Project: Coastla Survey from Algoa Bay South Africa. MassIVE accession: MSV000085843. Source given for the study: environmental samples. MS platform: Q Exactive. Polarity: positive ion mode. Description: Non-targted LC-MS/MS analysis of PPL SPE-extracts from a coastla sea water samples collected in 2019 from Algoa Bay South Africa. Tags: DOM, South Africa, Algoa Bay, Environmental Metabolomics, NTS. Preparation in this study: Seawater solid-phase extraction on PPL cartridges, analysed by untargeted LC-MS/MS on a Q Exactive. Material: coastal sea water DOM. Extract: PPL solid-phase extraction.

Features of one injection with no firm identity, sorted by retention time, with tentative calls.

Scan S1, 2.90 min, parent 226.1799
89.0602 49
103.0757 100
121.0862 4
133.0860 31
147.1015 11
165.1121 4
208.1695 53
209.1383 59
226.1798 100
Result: Tentative composition C13H24NO2+. Estimated probability 0.64.

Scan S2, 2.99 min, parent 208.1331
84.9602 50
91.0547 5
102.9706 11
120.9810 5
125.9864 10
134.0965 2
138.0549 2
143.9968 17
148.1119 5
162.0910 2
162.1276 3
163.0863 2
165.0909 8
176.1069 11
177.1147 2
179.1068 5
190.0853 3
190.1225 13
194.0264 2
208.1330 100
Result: Ion formula C12H18NO2+; adduct and structure open.

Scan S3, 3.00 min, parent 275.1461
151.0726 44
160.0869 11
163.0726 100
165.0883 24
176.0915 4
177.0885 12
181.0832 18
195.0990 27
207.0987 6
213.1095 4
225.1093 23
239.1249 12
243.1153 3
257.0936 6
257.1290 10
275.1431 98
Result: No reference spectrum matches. No confident formula. Precursor loses 2 H2O to 239.1249.

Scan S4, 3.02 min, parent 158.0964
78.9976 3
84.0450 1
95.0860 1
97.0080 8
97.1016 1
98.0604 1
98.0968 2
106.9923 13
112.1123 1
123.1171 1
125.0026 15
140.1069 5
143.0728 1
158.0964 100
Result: Tentative composition C11H12N+. The call may need more than this one scan.

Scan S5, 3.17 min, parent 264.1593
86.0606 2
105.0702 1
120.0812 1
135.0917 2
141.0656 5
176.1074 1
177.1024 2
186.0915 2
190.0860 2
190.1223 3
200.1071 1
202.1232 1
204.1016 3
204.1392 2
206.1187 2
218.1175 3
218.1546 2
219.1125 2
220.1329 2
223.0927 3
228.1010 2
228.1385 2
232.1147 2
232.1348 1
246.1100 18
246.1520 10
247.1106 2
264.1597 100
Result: Tentative composition C15H22NO3+.

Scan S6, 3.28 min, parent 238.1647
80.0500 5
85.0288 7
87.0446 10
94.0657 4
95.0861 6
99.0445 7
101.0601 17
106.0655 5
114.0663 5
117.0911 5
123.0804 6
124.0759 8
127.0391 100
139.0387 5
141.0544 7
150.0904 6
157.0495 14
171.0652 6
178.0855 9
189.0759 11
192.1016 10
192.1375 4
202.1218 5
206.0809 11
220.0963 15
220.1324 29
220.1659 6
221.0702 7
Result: Tentative composition C10H24NO5+. Another ion of the same compound would help confirm this. Estimated probability 0.76.

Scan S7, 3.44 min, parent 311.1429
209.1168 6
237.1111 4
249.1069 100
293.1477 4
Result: Tentative composition C10H20N6NaO4+. Another ion of the same compound would help confirm this. Estimated probability 0.61.

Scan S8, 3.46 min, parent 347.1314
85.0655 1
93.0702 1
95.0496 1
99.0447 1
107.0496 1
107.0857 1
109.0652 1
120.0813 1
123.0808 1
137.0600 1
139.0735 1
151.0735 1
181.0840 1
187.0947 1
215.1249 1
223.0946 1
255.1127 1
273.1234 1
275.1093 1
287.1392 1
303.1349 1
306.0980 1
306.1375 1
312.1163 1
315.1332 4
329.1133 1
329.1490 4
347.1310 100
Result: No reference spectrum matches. No confident formula. Fragments with one fitting formula: 137.0600 C8H9O2+, 123.0808 C8H11O+, 120.0813 C8H10N+, 109.0652 C7H9O+, 107.0857 C8H11+. Commonly read as 120.0813 (phenylalanine immonium), though other structures fit.

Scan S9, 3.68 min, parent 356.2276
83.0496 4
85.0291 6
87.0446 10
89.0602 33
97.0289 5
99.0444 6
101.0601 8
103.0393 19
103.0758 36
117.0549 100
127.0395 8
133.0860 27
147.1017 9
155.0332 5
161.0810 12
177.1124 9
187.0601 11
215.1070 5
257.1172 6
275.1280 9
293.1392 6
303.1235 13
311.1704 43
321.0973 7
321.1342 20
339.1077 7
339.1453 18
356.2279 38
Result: Likely formula C15H30O8 ([M+NH4]+, ion C15H34NO8+). Estimated probability 0.81.
Possible structures for C15H30O8 [M+NH4]+ (probability): COCCOCCOCCOCCOCCOCCC(=O)OC 29% | none of these 71%

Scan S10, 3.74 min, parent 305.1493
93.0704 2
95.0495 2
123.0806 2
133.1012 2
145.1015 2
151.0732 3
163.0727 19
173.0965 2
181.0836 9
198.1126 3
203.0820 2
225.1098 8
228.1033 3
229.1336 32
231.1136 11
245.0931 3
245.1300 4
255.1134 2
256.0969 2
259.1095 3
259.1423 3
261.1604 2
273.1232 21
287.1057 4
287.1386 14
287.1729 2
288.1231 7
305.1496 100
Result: Ion formula C16H21N2O4+; adduct and structure open. This scan alone may not settle the call. Estimated probability 0.97.

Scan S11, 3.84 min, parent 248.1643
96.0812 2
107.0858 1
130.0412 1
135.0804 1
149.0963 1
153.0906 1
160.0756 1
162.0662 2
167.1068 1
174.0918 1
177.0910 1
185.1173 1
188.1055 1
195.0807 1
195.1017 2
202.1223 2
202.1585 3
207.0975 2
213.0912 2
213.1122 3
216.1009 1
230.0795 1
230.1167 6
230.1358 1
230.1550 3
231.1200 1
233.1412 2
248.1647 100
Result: Ion formula C15H22NO2+; adduct and structure open. Estimated probability 0.99.

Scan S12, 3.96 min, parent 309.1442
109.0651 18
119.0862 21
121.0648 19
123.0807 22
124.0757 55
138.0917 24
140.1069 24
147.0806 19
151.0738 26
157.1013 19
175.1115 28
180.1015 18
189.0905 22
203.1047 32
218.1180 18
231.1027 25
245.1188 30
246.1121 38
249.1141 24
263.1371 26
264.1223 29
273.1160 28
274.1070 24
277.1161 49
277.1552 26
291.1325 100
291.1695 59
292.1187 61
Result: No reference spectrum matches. No confident formula. Precursor loses NH3 to 292.1187, H2O + NH3 to 274.1070, CH3NO to 264.1223, C5H7NO3 to 180.1015. Fragments with one fitting formula: 140.1069 C8H14NO+, 138.0917 C8H12NO+, 124.0757 C7H10NO+, 123.0807 C8H11O+, 121.0648 C8H9O+.

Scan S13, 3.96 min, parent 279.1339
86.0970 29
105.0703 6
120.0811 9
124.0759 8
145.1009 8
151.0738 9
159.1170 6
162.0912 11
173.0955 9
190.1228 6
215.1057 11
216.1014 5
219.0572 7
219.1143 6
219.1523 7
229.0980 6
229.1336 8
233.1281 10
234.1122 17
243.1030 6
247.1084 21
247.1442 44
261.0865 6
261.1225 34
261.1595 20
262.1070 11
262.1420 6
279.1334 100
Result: Likely formula C14H18N2O4 ([M+H]+, ion C14H19N2O4+). Estimated probability 0.79.

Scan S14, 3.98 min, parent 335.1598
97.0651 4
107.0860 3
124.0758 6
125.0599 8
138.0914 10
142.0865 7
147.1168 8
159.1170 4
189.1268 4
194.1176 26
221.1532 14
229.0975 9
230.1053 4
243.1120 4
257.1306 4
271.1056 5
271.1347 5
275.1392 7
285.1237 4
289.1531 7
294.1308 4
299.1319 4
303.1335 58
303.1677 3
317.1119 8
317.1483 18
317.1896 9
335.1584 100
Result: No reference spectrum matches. No confident formula. Precursor loses CH4O to 303.1335, C2H4O2 to 275.1392. Fragments with one fitting formula: 147.1168 C11H15+, 142.0865 C7H12NO2+, 138.0914 C8H12NO+, 125.0599 C7H9O2+, 124.0758 C7H10NO+.

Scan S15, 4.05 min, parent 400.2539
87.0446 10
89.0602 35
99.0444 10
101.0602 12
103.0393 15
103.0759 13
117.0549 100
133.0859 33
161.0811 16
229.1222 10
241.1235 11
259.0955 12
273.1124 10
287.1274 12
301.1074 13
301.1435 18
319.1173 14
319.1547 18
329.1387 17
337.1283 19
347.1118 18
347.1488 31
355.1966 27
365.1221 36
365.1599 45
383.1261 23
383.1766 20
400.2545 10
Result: Likely formula C17H34O9 ([M+NH4]+, ion C17H38NO9+).

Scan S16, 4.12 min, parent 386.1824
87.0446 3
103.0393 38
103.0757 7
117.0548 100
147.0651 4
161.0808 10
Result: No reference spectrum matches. No confident formula. Fragments with one fitting formula: 161.0808 C7H13O4+, 117.0548 C5H9O3+, 103.0757 C5H11O2+, 103.0393 C4H7O3+.

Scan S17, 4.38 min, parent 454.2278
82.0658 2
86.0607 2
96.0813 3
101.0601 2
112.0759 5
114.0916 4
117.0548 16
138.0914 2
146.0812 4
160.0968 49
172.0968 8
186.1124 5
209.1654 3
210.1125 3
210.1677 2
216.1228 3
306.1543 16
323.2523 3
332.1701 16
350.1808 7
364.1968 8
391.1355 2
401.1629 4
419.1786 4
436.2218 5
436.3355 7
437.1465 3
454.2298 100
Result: Likely formula C19H35NO11 ([M+H]+, ion C19H36NO11+). Class: Carboxylic acids and derivatives. Estimated probability 0.89.

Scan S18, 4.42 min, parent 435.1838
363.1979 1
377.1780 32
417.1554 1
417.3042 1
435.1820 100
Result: [M+Na]+ of C17H32O11; best candidate, uncertain: COC(=O)COCCOCCOCCOCCOCCOCCOCC(=O)O. Class: Carboxylic acids and derivatives. Another ion of the same compound would help confirm this. Estimated probability 0.69.

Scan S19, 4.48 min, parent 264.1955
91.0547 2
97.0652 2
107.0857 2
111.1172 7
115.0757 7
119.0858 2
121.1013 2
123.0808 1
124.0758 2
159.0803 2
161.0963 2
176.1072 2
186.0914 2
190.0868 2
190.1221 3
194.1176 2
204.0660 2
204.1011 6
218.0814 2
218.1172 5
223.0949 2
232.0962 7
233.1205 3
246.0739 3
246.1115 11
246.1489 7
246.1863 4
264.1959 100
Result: Tentative composition C16H26NO2+.
